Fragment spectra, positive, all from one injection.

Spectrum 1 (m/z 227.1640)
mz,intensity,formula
209.153,67,C13H21O2+ (H2O lost)
191.143,33,C13H19O+ (2 H2O lost)
177.054,41,
167.070,100,
151.112,52,C10H15O+ (C3H8O2 lost)
127.112,42,C8H15O+
125.096,35,C8H13O+
123.080,47,C8H11O+
109.101,73,C8H13+
71.049,30,C4H7O+
Identity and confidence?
Ion C13H23O3+, likely [M+H]+ of C13H22O3; structure open. Observed at 230 s.

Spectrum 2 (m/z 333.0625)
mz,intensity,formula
333.063,100,precursor
288.100,5,
240.195,5,
167.070,16,C9H11O3+
149.060,13,C9H9O2+
137.060,16,C8H9O2+
109.065,3,C7H9O+
99.044,4,C5H7O2+
91.054,13,C7H7+
58.065,4,C3H8N+
Annotation?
[M+Na]+ of C12H14N4O4S, probably Sulfadimethoxine, COc1cc(NS(=O)(=O)c2ccc(N)cc2)nc(OC)n1. Class: Benzene and substituted derivatives. Another ion of the same compound would help confirm this. Observed at 230 s.

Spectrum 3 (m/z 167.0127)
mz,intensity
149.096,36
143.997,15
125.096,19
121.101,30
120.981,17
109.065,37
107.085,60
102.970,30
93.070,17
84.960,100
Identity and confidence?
Probably not a sample metabolite as such: calcium adduct ion, CaC5H7N2O2+. Observed at 230 s.

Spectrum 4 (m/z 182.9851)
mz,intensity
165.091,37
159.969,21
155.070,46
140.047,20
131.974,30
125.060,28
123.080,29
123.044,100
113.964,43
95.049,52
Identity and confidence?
Probably not a sample metabolite as such: iron adduct ion, FeC5H7N2O2+. This scan alone may not settle the call. Observed at 231 s.

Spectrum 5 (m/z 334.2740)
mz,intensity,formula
334.274,100,precursor
242.211,12,C14H28NO2+ (C7H8 lost)
226.216,9,C14H28NO+
181.049,7,
109.028,4,C6H5O2+
97.065,2,C6H9O+
95.085,2,C7H11+
91.054,26,C7H7+
71.049,3,C4H7O+
58.065,6,C3H8N+
Identity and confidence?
Ion C21H36NO2+, likely [M]+ of C21H36NO2; structure open. Observed at 232 s.

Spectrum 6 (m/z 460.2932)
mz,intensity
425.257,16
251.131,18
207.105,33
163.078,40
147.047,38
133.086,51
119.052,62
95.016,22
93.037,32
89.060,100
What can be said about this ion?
Mass differences fit H2O + NH3 to 425.257. By mass alone: 133.086 C6H13O3+, 89.060 C4H9O2+. No confident formula. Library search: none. Observed at 233 s.

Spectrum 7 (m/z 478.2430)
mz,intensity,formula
281.153,100,C19H21O2+
211.075,16,C14H11O2+
187.112,14,C13H15O+
147.080,12,C10H11O+
145.049,25,C6H9O4+
133.065,25,C9H9O+
127.039,17,C6H7O3+
107.049,25,C7H7O+
97.028,14,C5H5O2+
85.028,48,C4H5O2+
Which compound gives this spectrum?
[M+NH4]+ of C25H32O8; a weak lead is Aceroside I, OCC1OC(Oc2ccc3cc2Oc2ccc(cc2)CCC(O)CCCC3)C(O)C(O)C1O or something close to it. Observed at 233 s.
Possible structures for C25H32O8 [M+NH4]+ (probability): Aceroside I, OCC1OC(Oc2ccc3cc2Oc2ccc(cc2)CCC(O)CCCC3)C(O)C(O)C1O, p=20%; Aceroside B1, OCC1OC(Oc2ccc3cc2Oc2ccc(cc2)CCCCC(O)CC3)C(O)C(O)C1O, p=10%; OCC1OC(Oc2cc3ccc2Oc2ccc(cc2)CCC(O)CCCC3)C(O)C(O)C1O, p=3%; something else, p=67%

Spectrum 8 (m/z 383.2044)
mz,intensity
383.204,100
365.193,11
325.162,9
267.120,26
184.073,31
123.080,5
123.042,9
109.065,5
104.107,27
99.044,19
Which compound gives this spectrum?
Mass differences fit H2O to 365.193. By mass alone: 123.080 C8H11O+, 109.065 C7H9O+, 104.107 C5H14NO+, 99.044 C5H7O2+. No confident formula. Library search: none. Observed at 234 s.

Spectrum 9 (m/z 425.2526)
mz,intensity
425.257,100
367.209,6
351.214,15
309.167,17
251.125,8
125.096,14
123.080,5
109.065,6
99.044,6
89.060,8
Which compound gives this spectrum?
By mass alone: 125.096 C8H13O+, 123.080 C8H11O+, 109.065 C7H9O+, 99.044 C5H7O2+, 89.060 C4H9O2+. No confident formula. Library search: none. Observed at 235 s.

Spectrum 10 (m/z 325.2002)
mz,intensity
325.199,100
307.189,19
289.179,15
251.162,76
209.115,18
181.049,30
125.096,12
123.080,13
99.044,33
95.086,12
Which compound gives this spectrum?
Mass differences fit H2O to 307.189, 2 H2O to 289.179. By mass alone: 125.096 C8H13O+, 123.080 C8H11O+, 99.044 C5H7O2+, 95.086 C7H11+. No confident formula. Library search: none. Observed at 235 s.

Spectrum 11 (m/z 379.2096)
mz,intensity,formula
379.210,100,precursor
321.167,7,C16H26NaO5+ (C3H6O lost)
315.052,6,
297.042,5,
263.125,17,C13H20NaO4+
231.122,4,C11H19O5+
209.117,8,C12H17O3+
109.065,4,C7H9O+
95.085,4,C7H11+
59.049,5,C3H7O+
Best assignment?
Tentative composition C19H32NaO6+. Another ion of the same compound would help confirm this. Observed at 236 s.

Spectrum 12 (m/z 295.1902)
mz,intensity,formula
295.189,90,precursor
277.179,55,C17H25O3+ (H2O lost)
237.091,100,
209.117,92,C12H17O3+ (C5H10O lost)
195.102,44,C11H15O3+
167.107,51,C10H15O2+
153.091,49,C9H13O2+
151.039,76,C8H7O3+
99.044,49,C5H7O2+
95.086,43,C7H11+
What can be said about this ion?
Ion C17H27O4+, likely [M+H]+ of C17H26O4; structure open. Observed at 237 s.

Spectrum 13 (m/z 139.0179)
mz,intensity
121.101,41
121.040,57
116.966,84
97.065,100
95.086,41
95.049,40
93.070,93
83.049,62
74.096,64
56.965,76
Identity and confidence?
No confident formula. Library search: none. Observed at 238 s.

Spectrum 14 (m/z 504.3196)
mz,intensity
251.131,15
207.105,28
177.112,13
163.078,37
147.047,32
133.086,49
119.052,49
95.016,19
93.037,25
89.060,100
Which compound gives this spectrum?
By mass alone: 133.086 C6H13O3+, 89.060 C4H9O2+. No confident formula. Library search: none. Observed at 239 s.

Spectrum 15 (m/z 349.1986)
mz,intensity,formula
349.198,100,precursor
331.190,2,
249.110,1,C12H18NaO4+
183.101,1,C10H15O3+
135.081,2,C9H11O+
125.096,1,C8H13O+
107.085,1,C8H11+
107.049,1,C7H7O+
99.044,2,C5H7O2+
85.065,1,C5H9O+
Which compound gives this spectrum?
Tentative composition C18H30NaO5+. This scan alone may not settle the call. Observed at 240 s.

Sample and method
Source given for the study: built environment
Instrument: Q Exactive
Surface location: water_fountain
Material: metal surface swab
Method: C18 positive ESI Q Exactive Plus
Extract: 50% ethanol
Setting: teaching building
Title: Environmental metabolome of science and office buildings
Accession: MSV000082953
